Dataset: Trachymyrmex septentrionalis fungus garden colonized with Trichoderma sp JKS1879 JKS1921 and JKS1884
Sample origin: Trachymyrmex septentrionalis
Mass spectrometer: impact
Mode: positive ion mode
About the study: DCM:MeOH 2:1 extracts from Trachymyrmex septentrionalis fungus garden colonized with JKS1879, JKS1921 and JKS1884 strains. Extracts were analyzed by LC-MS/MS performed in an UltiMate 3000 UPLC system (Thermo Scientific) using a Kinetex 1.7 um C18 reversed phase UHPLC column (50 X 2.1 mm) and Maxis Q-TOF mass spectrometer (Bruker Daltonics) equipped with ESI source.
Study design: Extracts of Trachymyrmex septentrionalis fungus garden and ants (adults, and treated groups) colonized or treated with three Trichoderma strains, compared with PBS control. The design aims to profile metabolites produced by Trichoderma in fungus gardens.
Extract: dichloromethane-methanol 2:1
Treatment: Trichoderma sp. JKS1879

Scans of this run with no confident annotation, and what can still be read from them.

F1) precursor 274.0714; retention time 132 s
strong	165.0213 212.0707 [C13H10NO2+] 256.0591
medium	109.0679 143.0405 166.0309 191.1106 228.0671 [C13H10NO3+] 236.9491 258.0482
What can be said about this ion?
Likely formula C14H11NO5 ([M+H]+, ion C14H12NO5+). This scan alone may not settle the call.

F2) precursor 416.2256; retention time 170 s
strong	159.0682 [C10H9NO+•] 202.1084 [C9H16NO4+] 216.1238 [C10H18NO4+]
medium	99.0506 123.1197 145.0513 [C6H9O4+] 160.0697 173.1316 217.1279 242.1401 [C12H20NO4+]
Which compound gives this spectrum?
Likely formula C20H33NO8 ([M+H]+, ion C20H34NO8+). This scan alone may not settle the call.
Ranked candidates for C20H33NO8 [M+H]+: COC(=O)CCC(=O)OC1CC(C)(C)N(CCOC(=O)CCC(=O)O)C(C)(C)C1 (in silico) (0.17) | not listed (0.83)

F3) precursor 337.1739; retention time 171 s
strong	132.0839 178.0885 [C10H12NO2+]
medium	105.0736 133.0881 144.1054 164.0382 165.0200 [C8H5O4+] 178.0531 179.0900 213.1250
Which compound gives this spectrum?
Tentative composition C15H26N2NaO5+. This ion alone may not settle the call.

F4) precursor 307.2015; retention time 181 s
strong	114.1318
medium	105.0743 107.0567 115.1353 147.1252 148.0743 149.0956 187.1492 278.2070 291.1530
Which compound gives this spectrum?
Tentative composition C17H27N2O3+. Some main peaks are unassigned, so the spectrum may be mixed.

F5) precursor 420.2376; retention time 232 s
strong	122.0647 245.1278 339.2014 342.2017 366.2068 [C23H28NO3+] 384.2166 [C23H30NO4+] 385.2173 402.2284 [C23H32NO5+]
medium	113.0648 186.0974
Which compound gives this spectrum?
Likely formula C23H33NO6 ([M+H]+, ion C23H34NO6+).
Ranked candidates for C23H33NO6 [M+H]+: Strophanthidin oxime, CC12CCC3C(CCC4(O)CC(O)CCC34C=NO)C1(O)CCC2C1=COC(=O)C1 (0.30) | CC12CCC3C(CCC4(O)CC(O)CCC34C=NO)C1(O)CCC2C1=CC(=O)OC1 (0.30) | not listed (0.40)

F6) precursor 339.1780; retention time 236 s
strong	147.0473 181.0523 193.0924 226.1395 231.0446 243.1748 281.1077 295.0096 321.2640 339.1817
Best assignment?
Tentative composition C16H28NaO6+. This ion alone may not settle the call. Some main peaks are unassigned, so the spectrum may be mixed.

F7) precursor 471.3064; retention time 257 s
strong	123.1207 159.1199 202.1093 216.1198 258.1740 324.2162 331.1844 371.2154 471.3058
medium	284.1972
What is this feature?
No annotation.

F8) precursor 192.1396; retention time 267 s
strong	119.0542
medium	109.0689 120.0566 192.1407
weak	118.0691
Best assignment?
The ion is C12H18NO+. Some main peaks are unassigned, so the spectrum may be mixed.

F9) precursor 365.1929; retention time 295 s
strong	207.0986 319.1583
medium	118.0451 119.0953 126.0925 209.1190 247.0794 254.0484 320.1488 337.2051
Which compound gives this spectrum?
Tentative composition C18H30NaO6+.

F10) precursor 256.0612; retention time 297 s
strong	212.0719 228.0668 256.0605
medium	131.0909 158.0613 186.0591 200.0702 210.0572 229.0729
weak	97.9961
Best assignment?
Precursor loses CO to 228.0668, CO2 to 212.0719. Ranked ion formulas (unconfirmed): C14H10NO4+, score 0.77. Top candidate: [M+H]+ of C14H9NO4. Assuming C14H10NO4+: fragment formulas: 228.0668 C13H10NO3+, 212.0719 C13H10NO2+, 210.0572 C13H8NO2+, 200.0702 C12H10NO2+, 158.0613 C10H8NO+.

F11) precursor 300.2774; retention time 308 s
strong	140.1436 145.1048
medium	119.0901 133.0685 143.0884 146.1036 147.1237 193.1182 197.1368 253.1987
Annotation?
Low-mass fragments fit 147.1237 C5H15N4O+.

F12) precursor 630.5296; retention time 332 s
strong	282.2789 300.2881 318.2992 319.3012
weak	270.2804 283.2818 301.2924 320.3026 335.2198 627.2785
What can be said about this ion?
Tentative composition C36H72NO7+.

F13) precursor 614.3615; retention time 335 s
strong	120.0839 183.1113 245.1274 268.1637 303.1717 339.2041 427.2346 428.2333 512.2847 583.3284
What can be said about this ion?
Unknown.

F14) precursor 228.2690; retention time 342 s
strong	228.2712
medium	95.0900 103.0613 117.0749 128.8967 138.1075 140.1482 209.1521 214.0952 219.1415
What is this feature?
Tentative composition C15H34N+. This scan alone may not settle the call.

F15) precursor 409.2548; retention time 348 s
strong	169.0498 [C8H9O4+] 280.1651 281.1349 321.1695 [C16H26NaO5+]
medium	97.0291 [C5H5O2+] 156.0437 [C7H8O4+•] 183.0629 [C7H12NaO4+] 225.1108 [C10H18NaO4+] 282.1369 335.1743
Which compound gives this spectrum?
Tentative composition C21H38NaO6+. This spectrum alone may not be enough to confirm it.
Ranked candidates for C21H38O6 [M+Na]+: Tricaproin (C6:0), CCCCCC(=O)OCC(COC(=O)CCCCC)OC(=O)CCCCC (0.22) | not listed (0.78)

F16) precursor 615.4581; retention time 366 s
strong	319.2251 [C18H32NaO3+]
medium	133.1015 [C10H13+] 160.1138 235.1637 251.1790 296.1978 301.2151 [C18H30NaO2+] 319.1530 [C16H24NaO5+] 320.2263 321.2125
What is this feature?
The ion is C36H64NaO6+. This scan alone may not settle the call.

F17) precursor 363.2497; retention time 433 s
strong	275.1623 [C15H24NaO3+] 322.2748
medium	107.0888 149.0562 180.1369 234.1608 276.1672 277.2335 294.2489 323.2777
Best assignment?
Tentative composition C20H36NaO4+.

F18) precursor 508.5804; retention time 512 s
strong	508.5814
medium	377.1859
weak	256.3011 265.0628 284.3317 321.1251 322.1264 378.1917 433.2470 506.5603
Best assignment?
The ion is C35H74N+.

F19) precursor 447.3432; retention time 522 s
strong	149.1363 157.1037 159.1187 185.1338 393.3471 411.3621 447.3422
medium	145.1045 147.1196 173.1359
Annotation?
Low-mass fragments fit 159.1187 C12H15+.

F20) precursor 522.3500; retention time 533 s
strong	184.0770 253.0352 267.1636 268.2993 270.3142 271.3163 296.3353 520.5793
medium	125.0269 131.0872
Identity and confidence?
Low-mass fragments fit 131.0872 C10H11+.

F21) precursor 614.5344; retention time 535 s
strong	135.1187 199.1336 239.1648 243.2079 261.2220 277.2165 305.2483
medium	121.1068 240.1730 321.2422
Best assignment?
Low-mass fragments fit 135.1187 C10H15+.

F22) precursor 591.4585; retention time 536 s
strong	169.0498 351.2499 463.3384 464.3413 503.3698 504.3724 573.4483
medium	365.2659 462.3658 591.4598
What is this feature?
No annotation.

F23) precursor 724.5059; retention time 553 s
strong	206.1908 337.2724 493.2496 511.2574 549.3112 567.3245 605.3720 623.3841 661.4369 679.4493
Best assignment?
Precursor loses C2H7N to 679.4493.

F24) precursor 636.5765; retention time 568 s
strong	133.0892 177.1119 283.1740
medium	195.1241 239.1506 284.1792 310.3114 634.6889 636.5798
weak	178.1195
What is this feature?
Tentative composition C36H78NO7+.

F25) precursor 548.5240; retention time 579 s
strong	195.1244 [C8H19O5+]
medium	133.0900 151.0988 177.1118 196.1278
weak	267.2689 [C18H35O+] 296.3350
Best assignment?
Likely formula C32H66O5 ([M+NH4]+, ion C32H70NO5+).
Ranked candidates for C32H66O5 [M+NH4]+: CCCCCCCCCCCCCCCCCCCCCCCCOCCOCCOCCOCCO (in silico) (0.20) | not listed (0.80)

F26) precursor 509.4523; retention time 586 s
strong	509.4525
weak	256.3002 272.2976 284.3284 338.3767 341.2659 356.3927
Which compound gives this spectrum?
The ion is C30H62NaO4+. This ion alone may not settle the call.

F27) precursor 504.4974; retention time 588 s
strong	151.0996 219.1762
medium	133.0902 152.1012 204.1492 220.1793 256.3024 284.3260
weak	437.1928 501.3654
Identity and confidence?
The ion is C30H66NO4+. This scan alone may not settle the call.

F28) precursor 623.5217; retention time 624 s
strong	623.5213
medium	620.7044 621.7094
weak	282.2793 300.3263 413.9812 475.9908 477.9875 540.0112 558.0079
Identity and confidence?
Reads as inorganic or metal-containing ion. This scan alone may not settle the call.

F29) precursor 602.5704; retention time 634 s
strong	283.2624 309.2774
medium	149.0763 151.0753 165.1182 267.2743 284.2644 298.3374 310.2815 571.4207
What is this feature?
Tentative composition C36H76NO5+. This scan alone may not settle the call.

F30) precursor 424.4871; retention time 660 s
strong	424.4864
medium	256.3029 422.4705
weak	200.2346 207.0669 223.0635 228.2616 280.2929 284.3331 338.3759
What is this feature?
The ion is C29H62N+.

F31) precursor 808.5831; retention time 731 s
strong	146.9848 [C4H4O4P+] 208.0002 603.5318 625.5208 626.5192 749.5048 808.5825 [C44H84NNaO8P+ precursor]
medium	184.0766 [C12H10NO+] 604.5410 750.5083 [C40H74NNaO8P+]
Which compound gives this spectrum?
The ion is C44H84NNaO8P+. Class: Glycerophospholipids.
